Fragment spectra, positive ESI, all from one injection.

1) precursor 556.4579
{"peaks": [[184.0733, 49], [185.0757, 31], [223.1703, 25], [343.2657, 46], [361.2700, 22], [375.3637, 32], [379.2825, 79], [391.3561, 105, "C26H47O2+"], [393.3734, 26], [405.3731, 34], [415.2876, 34], [457.4081, 27], [467.3893, 61, "C32H51O2+ (H11NO4 lost)"], [480.3329, 29], [485.3984, 64, "C32H53O3+ (H9NO3 lost)"], [497.3438, 85], [498.3453, 548], [503.4077, 306, "C32H55O4+ (2 H2O + NH3 lost)"], [521.4189, 1000, "C32H57O5+ (H2O + NH3 lost)"], [526.3033, 37], [539.4296, 309, "C32H59O6+ (NH3 lost)"]]}
Interpretation: Ion formula probably C32H62NO6+. (p = 0.59). Observed at 1.6 min.
Chance of each structure for C32H58O6 [M+NH4]+: 13,20-dioxodotriacontanedioic acid, O=C(O)CCCCCCCCCCCC(=O)CCCCCCC(=O)CCCCCCCCCCCC(=O)O 34%; not listed 66%

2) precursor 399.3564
{"peaks": [[59.0627, 39], [98.9715, 26], [199.0710, 44], [205.1778, 31], [256.9677, 69], [296.2947, 1000, "C19H38NO+"], [299.1547, 65], [338.9693, 181], [364.3064, 22], [399.3582, 230, "C23H47N2O3+ precursor"]]}
Interpretation: Likely pendecamaine, CCCCCCCCCCCCCCCC(=O)NCCC[N+](C)(C)CC(=O)[O-] or a close isomer (C23H46N2O3, [M+H]+). Likely class: Carboxylic acids and derivatives. (p = 0.77). Observed at 1.6 min.
Chance of each structure for C23H46N2O3 [M+H]+: pendecamaine, CCCCCCCCCCCCCCCC(=O)NCCC[N+](C)(C)CC(=O)[O-] 77%; not listed 23%

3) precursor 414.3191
{"peaks": [[71.0874, 26], [85.1010, 25], [89.0614, 48], [119.0423, 32], [121.0660, 135, "C8H9O+"], [133.0865, 31], [165.0927, 132], [177.1128, 25], [209.1109, 37], [209.1276, 31], [233.9808, 21], [271.1548, 803, "C14H23O5+"], [291.2330, 37], [293.1837, 53], [294.1873, 100], [317.3017, 24], [361.3037, 26], [379.3184, 37], [379.3408, 37], [397.2932, 1000, "C23H41O5+ (NH3 lost)"]]}
Interpretation: Tentatively CCCCCCC(C)(C)c1ccc(OCCOCCOCCOCCO)cc1 or a related isomer (C23H40O5, [M+NH4]+). (p = 0.51). Observed at 1.6 min.
Chance of each structure for C23H40O5 [M+NH4]+: CCCCCCC(C)(C)c1ccc(OCCOCCOCCOCCO)cc1 43%; nonoxynol 4, CCCCCCCCCc1ccc(OCCOCCOCCOCCO)cc1 14%; CCCCCC(C)(CC)c1ccc(OCCOCCOCCOCCO)cc1 3%; not listed 40%

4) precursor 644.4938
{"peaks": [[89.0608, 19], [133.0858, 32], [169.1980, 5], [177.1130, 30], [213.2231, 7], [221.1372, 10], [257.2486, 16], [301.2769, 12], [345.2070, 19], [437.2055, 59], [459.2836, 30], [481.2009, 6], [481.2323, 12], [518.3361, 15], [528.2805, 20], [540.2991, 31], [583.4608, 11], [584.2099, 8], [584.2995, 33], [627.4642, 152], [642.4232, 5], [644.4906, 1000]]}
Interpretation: Ion formula probably C32H70NO11+. Observed at 1.7 min.

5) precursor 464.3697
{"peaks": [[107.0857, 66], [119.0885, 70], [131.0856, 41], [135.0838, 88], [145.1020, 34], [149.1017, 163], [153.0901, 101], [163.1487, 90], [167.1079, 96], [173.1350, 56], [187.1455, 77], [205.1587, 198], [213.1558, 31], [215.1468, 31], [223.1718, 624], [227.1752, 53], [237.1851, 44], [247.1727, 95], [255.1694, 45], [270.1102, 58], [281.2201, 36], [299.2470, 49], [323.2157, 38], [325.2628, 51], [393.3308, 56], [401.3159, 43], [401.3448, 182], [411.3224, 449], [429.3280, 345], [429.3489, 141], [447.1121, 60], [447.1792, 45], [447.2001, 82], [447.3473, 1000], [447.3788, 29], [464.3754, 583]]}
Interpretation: Ion formula probably C28H50NO4+. A better scan would help confirm this. Observed at 1.7 min.

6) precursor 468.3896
{"peaks": [[57.0728, 25], [89.0611, 105], [133.0872, 93], [177.1139, 72], [213.2191, 21], [257.2481, 56, "C16H33O2+"], [283.1765, 134, "C12H27O7+"], [301.2757, 28], [407.3483, 21], [451.3644, 974, "C24H51O7+ (NH3 lost)"], [468.3908, 1000, "C24H54NO7+ precursor"]]}
Interpretation: Tentatively Hexaethylene glycol monododecyl ether, CCCCCCCCCCCCOCCOCCOCCOCCOCCOCCO or a related isomer (C24H50O7, [M+NH4]+). Likely class: Organooxygen compounds. (p = 0.69). Observed at 1.8 min.
Chance of each structure for C24H50O7 [M+NH4]+: Hexaethylene glycol monododecyl ether, CCCCCCCCCCCCOCCOCCOCCOCCOCCOCCO 69%; not listed 31%

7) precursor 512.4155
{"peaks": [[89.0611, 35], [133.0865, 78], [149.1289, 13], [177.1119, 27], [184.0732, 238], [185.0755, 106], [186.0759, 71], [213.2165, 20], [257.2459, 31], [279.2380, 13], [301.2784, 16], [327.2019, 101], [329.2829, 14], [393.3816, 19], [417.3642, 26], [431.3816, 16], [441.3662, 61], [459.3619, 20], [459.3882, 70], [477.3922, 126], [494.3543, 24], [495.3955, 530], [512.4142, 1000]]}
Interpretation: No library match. Candidate ion formulas, none certain: C30H55N3NaO2+ 0.11. Observed at 1.9 min.

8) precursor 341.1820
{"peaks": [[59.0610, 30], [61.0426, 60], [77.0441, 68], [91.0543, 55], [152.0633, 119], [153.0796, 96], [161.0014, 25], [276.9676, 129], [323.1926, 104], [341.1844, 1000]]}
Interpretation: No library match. No formula scored well. By mass alone: 91.0543 C7H7+, 59.0610 C2H7N2+. Possible markers: 91.0543 (benzyl or tropylium). Observed at 2.0 min.

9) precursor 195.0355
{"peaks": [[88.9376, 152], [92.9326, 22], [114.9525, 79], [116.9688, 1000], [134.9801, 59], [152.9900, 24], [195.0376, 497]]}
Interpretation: Likely inorganic or metal-containing ion. (p = 0.80). Observed at 2.0 min.

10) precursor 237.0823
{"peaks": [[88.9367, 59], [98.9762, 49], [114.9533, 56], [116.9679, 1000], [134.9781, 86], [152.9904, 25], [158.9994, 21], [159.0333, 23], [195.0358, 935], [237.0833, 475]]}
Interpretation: Probably not a sample metabolite as such: calcium adduct ion, CaC8H21O3S+. (p = 0.93). Observed at 2.0 min.

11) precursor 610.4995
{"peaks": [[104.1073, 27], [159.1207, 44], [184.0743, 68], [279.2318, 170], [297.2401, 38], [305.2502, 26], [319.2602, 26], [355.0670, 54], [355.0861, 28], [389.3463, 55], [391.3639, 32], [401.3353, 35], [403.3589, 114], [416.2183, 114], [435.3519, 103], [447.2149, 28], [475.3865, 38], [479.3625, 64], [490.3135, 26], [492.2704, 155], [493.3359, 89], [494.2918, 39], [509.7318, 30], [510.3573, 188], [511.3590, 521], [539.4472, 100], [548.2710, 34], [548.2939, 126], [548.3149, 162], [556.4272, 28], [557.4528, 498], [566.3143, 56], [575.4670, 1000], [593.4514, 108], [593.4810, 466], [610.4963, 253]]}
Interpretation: Ion formula probably C36H68NO6+. A better scan would help confirm this. Observed at 2.0 min.

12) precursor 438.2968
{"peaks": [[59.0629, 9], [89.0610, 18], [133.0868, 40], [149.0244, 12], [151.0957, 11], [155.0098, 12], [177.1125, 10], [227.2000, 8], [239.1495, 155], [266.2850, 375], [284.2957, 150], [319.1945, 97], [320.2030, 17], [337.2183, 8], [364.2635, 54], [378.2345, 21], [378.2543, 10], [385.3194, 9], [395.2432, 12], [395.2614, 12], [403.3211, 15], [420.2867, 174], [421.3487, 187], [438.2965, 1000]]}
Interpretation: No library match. No formula scored well. Precursor loses H2O to 420.2867. By mass alone: 133.0868 C6H13O3+. Observed at 2.1 min.

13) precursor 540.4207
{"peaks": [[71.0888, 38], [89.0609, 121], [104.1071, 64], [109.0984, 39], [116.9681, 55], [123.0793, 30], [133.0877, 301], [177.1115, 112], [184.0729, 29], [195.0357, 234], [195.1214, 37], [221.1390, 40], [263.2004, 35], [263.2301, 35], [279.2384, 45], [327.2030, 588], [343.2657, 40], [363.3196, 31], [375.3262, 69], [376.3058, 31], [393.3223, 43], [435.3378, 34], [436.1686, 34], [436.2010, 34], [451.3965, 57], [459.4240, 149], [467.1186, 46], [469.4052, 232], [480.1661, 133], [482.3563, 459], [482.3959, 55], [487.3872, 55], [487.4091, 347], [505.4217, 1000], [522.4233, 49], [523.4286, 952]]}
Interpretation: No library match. No formula scored well. By mass alone: 104.1071 C5H14NO+, 89.0609 C4H9O2+. Observed at 2.1 min.

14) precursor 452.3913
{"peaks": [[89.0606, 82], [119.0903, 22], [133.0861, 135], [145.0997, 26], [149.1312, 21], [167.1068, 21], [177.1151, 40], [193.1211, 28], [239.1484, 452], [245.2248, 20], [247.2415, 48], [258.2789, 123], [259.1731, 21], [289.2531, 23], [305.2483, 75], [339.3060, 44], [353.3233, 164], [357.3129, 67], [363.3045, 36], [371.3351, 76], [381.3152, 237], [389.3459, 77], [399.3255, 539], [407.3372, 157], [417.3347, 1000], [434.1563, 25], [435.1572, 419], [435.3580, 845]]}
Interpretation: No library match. No formula scored well. Precursor loses C2H7N to 407.3372. By mass alone: 89.0606 C4H9O2+. Observed at 2.2 min.

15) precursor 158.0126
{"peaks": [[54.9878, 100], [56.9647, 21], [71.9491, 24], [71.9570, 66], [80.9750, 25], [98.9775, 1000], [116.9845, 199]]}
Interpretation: Likely inorganic or metal-containing ion. (p = 0.80). Observed at 2.2 min.

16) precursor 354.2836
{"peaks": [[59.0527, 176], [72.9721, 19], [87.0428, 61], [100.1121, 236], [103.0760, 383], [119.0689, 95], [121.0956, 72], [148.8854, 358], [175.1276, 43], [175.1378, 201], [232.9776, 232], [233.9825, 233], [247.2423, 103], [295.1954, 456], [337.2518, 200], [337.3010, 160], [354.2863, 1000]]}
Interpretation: Ion formula probably C17H40NO6+. The call may need more than this one scan. Observed at 2.2 min.

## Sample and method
Species: Homo sapiens
This injection: material: blood plasma; treatment: electroconvulsive therapy; method: QTOF positive mode; clinical group: treatment-resistant depression; time: about 3 weeks, before tenth ECT
Data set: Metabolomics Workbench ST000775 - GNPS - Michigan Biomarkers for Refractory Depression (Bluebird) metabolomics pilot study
